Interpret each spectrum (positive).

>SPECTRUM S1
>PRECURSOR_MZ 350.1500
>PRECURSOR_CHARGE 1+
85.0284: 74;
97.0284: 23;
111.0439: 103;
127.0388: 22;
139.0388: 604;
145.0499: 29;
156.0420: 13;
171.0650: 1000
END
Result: Low-mass fragments fit 139.0388 C7H7O3+, 111.0439 C6H7O2+, 85.0284 C4H5O2+. Observed at 35 s.

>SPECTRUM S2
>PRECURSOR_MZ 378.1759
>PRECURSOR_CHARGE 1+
79.0368: 34;
84.0549: 34;
85.0286: 67 C4H5O2+;
111.0440: 58 C6H7O2+;
139.0387: 452 C7H7O3+;
171.0650: 1000 C8H11O4+;
214.8241: 45;
310.1753: 144;
342.1759: 58
END
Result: Tentative composition C16H28NO9+. Confidence 0.64. Observed at 37 s.

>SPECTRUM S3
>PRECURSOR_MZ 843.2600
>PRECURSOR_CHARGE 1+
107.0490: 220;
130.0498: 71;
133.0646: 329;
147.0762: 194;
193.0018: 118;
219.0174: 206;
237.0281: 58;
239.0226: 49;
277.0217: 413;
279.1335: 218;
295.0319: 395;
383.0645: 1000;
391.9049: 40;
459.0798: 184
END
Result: Low-mass fragments fit 147.0762 C5H11N2O3+, 130.0498 C5H8NO3+, 107.0490 C7H7O+. Observed at 92 s.

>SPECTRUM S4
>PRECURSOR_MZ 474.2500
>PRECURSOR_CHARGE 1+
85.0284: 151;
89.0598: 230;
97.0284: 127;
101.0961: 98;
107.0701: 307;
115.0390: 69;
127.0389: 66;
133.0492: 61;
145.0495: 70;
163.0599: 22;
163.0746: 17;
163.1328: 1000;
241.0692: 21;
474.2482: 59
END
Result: Low-mass fragments fit 163.1328 C8H19O3+, 145.0495 C6H9O4+, 127.0389 C6H7O3+, 115.0390 C5H7O3+, 107.0701 C4H11O3+, 101.0961 C6H13O+, 97.0284 C5H5O2+, 89.0598 C4H9O2+, 85.0284 C4H5O2+. Ranked ion formulas (unconfirmed): C26H36NO7+ (100% of fragment height). Observed at 130 s.

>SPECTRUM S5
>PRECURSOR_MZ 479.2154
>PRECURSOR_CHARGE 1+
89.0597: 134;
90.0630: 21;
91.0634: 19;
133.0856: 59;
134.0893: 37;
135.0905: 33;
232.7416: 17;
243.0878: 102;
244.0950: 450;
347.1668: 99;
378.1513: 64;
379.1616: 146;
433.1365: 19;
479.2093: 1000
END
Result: Low-mass fragments fit 133.0856 C6H13O3+, 89.0597 C4H9O2+. Observed at 132 s.

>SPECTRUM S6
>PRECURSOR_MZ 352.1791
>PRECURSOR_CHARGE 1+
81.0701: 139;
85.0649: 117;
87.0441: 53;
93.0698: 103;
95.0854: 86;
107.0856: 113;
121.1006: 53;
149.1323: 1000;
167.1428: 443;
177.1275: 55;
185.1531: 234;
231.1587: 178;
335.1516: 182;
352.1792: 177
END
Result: Precursor loses NH3 to 335.1516. Ranked ion formulas (unconfirmed): C15H30NO6S+ (97% of fragment height). If C15H30NO6S+: assigned ions: 335.1516 C15H27O6S+, 231.1587 C12H23O4+, 185.1531 C11H21O2+, 177.1275 C12H17O+, 167.1428 C11H19O+, 149.1323 C11H17+, 121.1006 C9H13+, 107.0856 C8H11+, 95.0854 C7H11+, 93.0698 C7H9+, 87.0441 C4H7O2+, 85.0649 C5H9O+, 81.0701 C6H9+. Observed at 134 s.

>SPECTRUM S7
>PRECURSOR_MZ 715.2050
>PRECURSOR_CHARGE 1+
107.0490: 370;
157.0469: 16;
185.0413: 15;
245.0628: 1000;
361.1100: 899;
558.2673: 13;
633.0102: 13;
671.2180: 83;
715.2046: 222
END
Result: Ranked ion formulas (unconfirmed): C29H40NaO19+ (93% of fragment height). Top candidate: [M+Na]+ of C29H40O19. If C29H40NaO19+: fragments: 671.2180 C28H40NaO17+, 361.1100 C13H22NaO10+, 245.0628 C8H14NaO7+, 107.0490 C7H7O+. Observed at 142 s.

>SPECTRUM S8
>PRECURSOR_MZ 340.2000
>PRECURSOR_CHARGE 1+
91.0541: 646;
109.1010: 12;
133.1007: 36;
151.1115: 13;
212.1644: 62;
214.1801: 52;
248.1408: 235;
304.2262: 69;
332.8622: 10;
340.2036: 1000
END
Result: Low-mass fragments fit 133.1007 C10H13+, 91.0541 C7H7+. Observed at 200 s.

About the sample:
Species: Cucumis melo
Instrument: Q Exactive
This injection: time: 5 days after seed treatment; extract: methanol; root section: inicio; material: radicle section (root)
Data set: Roots metabolome analysis bacteria
